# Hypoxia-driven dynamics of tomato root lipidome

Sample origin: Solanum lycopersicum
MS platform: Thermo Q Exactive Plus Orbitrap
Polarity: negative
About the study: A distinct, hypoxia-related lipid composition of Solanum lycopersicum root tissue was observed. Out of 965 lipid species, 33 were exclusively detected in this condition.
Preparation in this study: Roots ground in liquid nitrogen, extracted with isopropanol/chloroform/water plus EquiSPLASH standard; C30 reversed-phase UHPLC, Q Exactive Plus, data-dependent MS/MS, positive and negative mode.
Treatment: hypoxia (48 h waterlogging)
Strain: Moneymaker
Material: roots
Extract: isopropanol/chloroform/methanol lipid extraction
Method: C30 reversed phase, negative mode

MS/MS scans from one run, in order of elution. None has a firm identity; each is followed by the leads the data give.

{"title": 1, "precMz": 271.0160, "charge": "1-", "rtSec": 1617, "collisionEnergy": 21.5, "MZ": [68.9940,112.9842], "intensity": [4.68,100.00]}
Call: Likely inorganic or metal-containing ion.

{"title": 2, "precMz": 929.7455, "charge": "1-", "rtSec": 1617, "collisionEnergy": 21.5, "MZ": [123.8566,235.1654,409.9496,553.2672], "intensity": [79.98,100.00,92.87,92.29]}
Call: Tentative composition C57H101O9-. A better scan would help confirm this. Some main peaks are unassigned, so the spectrum may be mixed.

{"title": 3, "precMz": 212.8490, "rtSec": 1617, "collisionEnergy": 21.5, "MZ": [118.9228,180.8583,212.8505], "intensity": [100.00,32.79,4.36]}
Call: Likely inorganic or metal-containing ion. The spectrum may be mixed.

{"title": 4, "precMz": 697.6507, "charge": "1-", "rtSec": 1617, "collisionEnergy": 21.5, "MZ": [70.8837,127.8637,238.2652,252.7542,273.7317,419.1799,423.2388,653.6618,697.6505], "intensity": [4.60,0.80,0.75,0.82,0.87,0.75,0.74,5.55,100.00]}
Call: Likely inorganic or metal-containing ion.

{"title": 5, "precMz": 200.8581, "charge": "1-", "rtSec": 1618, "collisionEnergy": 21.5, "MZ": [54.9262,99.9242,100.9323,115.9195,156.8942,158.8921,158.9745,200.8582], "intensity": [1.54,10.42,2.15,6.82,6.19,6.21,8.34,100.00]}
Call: Likely inorganic or metal-containing ion.

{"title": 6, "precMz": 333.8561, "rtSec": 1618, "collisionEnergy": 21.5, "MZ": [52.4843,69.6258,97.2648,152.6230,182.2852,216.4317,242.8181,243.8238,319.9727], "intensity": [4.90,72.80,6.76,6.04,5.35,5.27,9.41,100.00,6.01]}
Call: Likely inorganic or metal-containing ion. A better scan would help confirm this.

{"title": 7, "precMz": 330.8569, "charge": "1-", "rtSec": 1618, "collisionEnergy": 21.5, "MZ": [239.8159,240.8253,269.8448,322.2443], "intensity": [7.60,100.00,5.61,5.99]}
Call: Likely inorganic or metal-containing ion.

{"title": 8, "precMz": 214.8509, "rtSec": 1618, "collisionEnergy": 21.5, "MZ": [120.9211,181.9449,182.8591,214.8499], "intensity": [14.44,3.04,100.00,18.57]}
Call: Likely inorganic or metal-containing ion. The spectrum may be mixed.

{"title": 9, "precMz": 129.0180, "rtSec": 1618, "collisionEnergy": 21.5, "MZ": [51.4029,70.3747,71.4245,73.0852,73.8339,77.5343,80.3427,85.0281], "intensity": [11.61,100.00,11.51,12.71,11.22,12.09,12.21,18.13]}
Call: Likely inorganic or metal-containing ion. A better scan would help confirm this. The spectrum may be mixed.

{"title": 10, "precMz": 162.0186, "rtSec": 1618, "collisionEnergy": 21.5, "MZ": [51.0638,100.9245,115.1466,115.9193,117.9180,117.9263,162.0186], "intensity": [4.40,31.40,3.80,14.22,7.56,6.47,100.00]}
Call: Likely inorganic or metal-containing ion. The spectrum may be mixed.

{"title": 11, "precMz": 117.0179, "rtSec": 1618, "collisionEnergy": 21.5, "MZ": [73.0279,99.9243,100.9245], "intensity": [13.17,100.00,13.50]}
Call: Likely inorganic or metal-containing ion. The spectrum may be mixed.

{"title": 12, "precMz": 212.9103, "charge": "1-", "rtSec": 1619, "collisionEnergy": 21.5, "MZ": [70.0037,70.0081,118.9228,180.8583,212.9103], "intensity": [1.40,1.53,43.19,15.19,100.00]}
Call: Likely inorganic or metal-containing ion.

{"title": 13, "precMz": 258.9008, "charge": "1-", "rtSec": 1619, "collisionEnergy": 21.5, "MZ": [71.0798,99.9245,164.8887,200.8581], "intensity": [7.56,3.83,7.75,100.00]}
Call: Likely inorganic or metal-containing ion. A better scan would help confirm this.

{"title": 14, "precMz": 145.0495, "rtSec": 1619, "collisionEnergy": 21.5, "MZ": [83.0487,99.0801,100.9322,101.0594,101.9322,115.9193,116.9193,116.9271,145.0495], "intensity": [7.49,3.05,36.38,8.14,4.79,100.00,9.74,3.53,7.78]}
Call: Likely inorganic or metal-containing ion. The spectrum may be mixed.

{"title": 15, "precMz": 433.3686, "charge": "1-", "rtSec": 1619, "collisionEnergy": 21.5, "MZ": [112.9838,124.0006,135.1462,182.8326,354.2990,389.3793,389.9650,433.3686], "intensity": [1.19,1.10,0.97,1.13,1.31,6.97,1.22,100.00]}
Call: Tentative composition C28H49O3-.
Peaks: 389.3793 = C27H49O-; 433.3686 = C28H49O3- (precursor)

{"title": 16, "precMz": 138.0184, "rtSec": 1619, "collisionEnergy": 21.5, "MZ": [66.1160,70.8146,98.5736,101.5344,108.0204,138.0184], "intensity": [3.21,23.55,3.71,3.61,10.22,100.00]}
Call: Likely inorganic or metal-containing ion. A better scan would help confirm this.

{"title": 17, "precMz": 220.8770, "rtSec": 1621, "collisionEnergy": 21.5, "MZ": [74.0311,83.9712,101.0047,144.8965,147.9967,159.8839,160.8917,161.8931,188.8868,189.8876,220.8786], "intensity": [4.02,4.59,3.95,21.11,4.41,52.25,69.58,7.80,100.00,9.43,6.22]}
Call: Likely inorganic or metal-containing ion.

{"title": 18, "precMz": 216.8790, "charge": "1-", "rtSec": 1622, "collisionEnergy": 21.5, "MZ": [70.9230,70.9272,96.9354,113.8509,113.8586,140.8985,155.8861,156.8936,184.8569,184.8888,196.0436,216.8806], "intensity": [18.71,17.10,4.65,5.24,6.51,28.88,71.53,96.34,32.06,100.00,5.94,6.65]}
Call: Likely inorganic or metal-containing ion.

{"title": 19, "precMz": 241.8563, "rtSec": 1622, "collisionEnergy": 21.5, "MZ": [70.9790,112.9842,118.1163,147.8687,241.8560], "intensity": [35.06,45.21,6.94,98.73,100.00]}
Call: Likely inorganic or metal-containing ion.

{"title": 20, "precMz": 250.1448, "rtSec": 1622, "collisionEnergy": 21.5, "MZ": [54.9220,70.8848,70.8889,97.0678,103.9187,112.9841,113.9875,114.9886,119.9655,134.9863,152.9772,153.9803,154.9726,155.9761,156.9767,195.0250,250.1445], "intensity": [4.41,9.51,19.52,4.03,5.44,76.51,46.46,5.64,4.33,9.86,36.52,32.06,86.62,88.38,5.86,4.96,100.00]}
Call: Likely inorganic or metal-containing ion. The spectrum may be mixed.

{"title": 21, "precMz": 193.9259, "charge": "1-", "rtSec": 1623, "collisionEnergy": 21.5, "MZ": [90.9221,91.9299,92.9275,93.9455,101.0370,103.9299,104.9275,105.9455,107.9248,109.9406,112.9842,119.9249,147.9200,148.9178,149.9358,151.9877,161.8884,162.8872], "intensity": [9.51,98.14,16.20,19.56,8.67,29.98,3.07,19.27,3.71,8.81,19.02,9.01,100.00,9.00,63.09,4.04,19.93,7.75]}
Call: Likely inorganic or metal-containing ion.

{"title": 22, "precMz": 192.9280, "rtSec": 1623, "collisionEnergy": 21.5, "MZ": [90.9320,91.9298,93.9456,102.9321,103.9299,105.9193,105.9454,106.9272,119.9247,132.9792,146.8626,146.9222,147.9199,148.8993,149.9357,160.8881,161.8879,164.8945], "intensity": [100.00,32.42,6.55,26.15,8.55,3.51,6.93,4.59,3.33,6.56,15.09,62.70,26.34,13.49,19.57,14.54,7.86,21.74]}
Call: Likely inorganic or metal-containing ion.

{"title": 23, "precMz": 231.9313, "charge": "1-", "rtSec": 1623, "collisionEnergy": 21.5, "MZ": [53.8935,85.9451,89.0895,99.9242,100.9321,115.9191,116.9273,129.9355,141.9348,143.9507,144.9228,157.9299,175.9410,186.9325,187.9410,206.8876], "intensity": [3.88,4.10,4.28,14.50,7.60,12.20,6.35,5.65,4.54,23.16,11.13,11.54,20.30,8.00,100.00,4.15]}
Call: Likely inorganic or metal-containing ion.

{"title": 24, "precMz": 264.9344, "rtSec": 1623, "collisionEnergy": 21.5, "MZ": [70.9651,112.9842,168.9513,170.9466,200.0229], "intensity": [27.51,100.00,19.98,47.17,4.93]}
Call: Likely inorganic or metal-containing ion.

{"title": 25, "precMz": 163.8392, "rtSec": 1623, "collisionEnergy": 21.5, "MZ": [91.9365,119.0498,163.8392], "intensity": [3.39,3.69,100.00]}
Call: Likely inorganic or metal-containing ion. A better scan would help confirm this.
